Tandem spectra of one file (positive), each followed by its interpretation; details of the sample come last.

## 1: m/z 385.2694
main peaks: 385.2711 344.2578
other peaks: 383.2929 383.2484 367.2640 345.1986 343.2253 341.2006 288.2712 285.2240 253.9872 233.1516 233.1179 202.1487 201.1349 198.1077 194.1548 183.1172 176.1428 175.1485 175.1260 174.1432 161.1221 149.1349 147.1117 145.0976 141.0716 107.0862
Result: Ion formula probably C23H38NaO3+. Another ion of the same compound would help confirm this. RT 7.4 min.

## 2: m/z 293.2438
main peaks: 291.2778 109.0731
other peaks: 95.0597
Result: The ion is C17H34NaO2+. Another ion of the same compound would help confirm this. Much of the strong signal is not assigned to this ion. RT 8.3 min.

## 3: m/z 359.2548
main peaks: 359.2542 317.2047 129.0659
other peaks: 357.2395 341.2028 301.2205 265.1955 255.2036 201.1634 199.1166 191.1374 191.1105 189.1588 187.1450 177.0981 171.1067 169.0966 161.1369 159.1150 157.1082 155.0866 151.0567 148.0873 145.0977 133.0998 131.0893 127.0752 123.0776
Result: Ion formula probably C21H36NaO3+. A better scan would help confirm this. RT 7.4 min.

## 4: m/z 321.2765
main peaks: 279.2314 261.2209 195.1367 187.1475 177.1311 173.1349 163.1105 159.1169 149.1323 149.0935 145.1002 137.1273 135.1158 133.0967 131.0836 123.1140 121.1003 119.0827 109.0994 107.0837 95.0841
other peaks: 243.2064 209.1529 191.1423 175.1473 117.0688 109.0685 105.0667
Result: A weak lead: FA 18:3 ester of isopropanol, C21H36O2, [M+H]+. Estimated probability 0.67. RT 7.3 min.
Peak assignments: 95.0841 C7H11+; 107.0837 C8H11+; 109.0994 C8H13+; 117.0688 C9H9+; 121.1003 C9H13+; 131.0836 C10H11+; 135.1158 C10H15+; 145.1002 C11H13+; 149.1323 C11H17+; 159.1169 C12H15+; 163.1105 C11H15O+; 175.1473 C13H19+; 191.1423 C13H19O+; 195.1367 C12H19O2+; 209.1529 C13H21O2+; 261.2209 C18H29O+ (C3H8O lost); 279.2314 C18H31O2+ (C3H6 lost)

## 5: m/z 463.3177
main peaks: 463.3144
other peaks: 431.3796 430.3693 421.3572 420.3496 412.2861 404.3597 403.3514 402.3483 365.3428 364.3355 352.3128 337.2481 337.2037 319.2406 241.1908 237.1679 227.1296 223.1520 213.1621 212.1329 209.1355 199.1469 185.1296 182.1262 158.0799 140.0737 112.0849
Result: The ion is C29H44NaO3+. Another ion of the same compound would help confirm this. RT 7.5 min.

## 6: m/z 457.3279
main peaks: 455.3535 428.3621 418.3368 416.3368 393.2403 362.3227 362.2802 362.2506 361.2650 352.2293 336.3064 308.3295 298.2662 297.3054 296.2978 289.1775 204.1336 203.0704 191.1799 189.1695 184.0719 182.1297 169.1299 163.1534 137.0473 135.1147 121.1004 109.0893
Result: By mass alone: 163.1534 C6H19N4O+. RT 7.1 min.

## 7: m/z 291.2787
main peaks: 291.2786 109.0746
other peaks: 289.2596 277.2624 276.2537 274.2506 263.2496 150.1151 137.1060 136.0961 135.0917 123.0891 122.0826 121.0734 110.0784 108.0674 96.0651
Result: Ion formula probably C19H35N2+. Estimated probability 0.73. RT 8.2 min.
Peak assignments: 109.0746 C6H9N2+; 135.0917 C8H11N2+; 137.1060 C8H13N2+; 263.2496 C17H31N2+ (C2H4 lost); 274.2506 C19H32N+ (NH3 lost); 277.2624 C18H33N2+ (CH2 lost); 291.2786 C19H35N2+ precursor

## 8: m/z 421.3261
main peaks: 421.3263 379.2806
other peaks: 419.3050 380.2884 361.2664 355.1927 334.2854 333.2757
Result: Tentative formulas, best first: C26H45O4+ (42% of fragment height). Neutral losses: C3H6 to 379.2806. RT 8.0 min.

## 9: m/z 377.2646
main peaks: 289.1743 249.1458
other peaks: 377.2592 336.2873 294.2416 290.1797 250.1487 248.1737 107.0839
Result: Tentative formulas, best first: C18H37N2O6+ (77% of fragment height). RT 7.4 min.

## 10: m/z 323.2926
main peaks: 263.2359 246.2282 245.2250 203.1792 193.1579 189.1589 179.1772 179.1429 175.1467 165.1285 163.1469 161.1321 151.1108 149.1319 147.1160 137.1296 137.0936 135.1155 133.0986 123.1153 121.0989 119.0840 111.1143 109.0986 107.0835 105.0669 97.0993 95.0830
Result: The ion is C21H39O2+. A better scan would help confirm this. Estimated probability 0.94. RT 8.5 min.
Peak assignments: 97.0993 C7H13+; 107.0835 C8H11+; 119.0840 C9H11+; 121.0989 C9H13+; 123.1153 C9H15+; 135.1155 C10H15+; 147.1160 C11H15+; 149.1319 C11H17+; 151.1108 C10H15O+; 161.1321 C12H17+; 163.1469 C12H19+; 165.1285 C11H17O+; 175.1467 C13H19+; 179.1429 C12H19O+; 179.1772 C13H23+; 193.1579 C13H21O+; 245.2250 C18H29+ (C3H10O2 lost); 263.2359 C18H31O+ (C3H8O lost)

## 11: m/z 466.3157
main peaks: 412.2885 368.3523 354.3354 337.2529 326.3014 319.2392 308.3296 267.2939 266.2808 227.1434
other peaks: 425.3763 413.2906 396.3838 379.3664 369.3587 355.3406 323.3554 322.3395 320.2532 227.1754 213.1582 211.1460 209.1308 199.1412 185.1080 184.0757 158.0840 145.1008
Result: Ion formula probably C26H44NO6+. Likely class: Steroids and steroid derivatives. Estimated probability 0.79. RT 8.0 min.
Peak assignments: 145.1008 C11H13+; 184.0757 C12H10NO+; 209.1308 C16H17+; 211.1460 C16H19+; 227.1434 C16H19O+; 266.2808 C18H36N+; 319.2392 C24H31+; 326.3014 C20H40NO2+; 337.2529 C24H33O+

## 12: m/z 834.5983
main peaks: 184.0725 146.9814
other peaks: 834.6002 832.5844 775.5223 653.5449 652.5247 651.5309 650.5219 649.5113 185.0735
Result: Ion C48H85NO8P+, likely [M+H]+ of C48H84NO8P; structure open. Likely class: Glycerophospholipids. A better scan would help confirm this. Estimated probability 0.83. RT 8.0 min.
Peak assignments: 184.0725 C5H15NO4P+; 775.5223 C45H76O8P+ (C3H9N lost); 834.6002 C48H85NO8P+ precursor

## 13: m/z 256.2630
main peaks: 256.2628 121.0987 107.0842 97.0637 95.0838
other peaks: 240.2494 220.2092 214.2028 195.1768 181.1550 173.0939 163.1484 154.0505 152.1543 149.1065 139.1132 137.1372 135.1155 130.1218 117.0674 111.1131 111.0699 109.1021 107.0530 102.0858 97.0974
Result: Ion C16H34NO+, likely [M+H]+ of C16H33NO; structure open. RT 7.1 min.

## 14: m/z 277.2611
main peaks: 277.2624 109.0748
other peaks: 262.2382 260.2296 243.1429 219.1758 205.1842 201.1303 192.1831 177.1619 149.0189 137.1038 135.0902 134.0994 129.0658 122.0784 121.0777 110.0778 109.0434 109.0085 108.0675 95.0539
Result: Ion formula probably C18H33N2+. A better scan would help confirm this. Estimated probability 0.72. RT 7.9 min.
Peak assignments: 109.0748 C6H9N2+; 135.0902 C8H11N2+; 177.1619 C13H21+; 277.2624 C18H33N2+ precursor

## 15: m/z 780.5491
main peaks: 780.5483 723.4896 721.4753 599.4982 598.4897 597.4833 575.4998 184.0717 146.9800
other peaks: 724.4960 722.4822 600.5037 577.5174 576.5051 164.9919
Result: Ion formula probably C42H80NNaO8P+. Likely class: Glycerophospholipids. Estimated probability 0.62. RT 7.9 min.
Peak assignments: 146.9800 C2H5NaO4P+; 164.9919 C2H7NaO5P+; 721.4753 C39H71NaO8P+ (C3H9N lost); 723.4896 C39H73NaO8P+ (C3H7N lost); 780.5483 C42H80NNaO8P+ precursor

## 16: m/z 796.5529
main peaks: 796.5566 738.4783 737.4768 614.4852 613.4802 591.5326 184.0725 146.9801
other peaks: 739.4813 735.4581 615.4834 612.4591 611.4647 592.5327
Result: A weak lead: PC 34:2;O, C42H80NO9P, [M+Na]+. Estimated probability 0.61. RT 8.1 min.
Peak assignments: 146.9801 C2H5NaO4P+; 737.4768 C39H71NaO9P+ (C3H9N lost)

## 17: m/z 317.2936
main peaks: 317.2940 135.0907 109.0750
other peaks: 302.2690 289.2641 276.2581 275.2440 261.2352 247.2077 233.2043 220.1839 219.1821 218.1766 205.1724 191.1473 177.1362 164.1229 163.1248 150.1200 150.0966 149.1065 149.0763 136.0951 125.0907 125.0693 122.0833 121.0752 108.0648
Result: Tentative formulas, best first: C21H37N2+ (50% of fragment height). By mass alone: 108.0648 C3H10NO3+. RT 8.3 min.

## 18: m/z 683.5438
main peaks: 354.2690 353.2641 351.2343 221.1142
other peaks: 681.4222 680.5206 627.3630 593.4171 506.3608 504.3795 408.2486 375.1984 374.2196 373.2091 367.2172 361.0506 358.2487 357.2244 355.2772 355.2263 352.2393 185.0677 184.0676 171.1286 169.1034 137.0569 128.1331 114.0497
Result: Ion formula probably C38H76NaO8+. A better scan would help confirm this. Estimated probability 0.80. RT 7.2 min.
Peak assignments: 137.0569 C6H10NaO2+; 351.2343 C17H35O7+; 355.2772 C19H40NaO4+

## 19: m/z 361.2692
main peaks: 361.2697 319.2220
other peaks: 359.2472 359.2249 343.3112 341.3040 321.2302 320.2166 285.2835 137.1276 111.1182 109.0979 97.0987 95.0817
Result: Ion formula probably C23H37O3+. A better scan would help confirm this. Estimated probability 0.75. RT 7.7 min.
Peak assignments: 319.2220 C20H31O3+ (C3H6 lost); 361.2697 C23H37O3+ precursor

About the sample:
Source given for the study: animalia
MS platform: maXis
Preparation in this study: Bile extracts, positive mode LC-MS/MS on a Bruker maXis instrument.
Method: positive mode LC-MS/MS, maXis
Material: bile
Dataset: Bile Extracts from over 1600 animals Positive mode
Keywords: Bile Acids, Animals, Bile Salts
Repository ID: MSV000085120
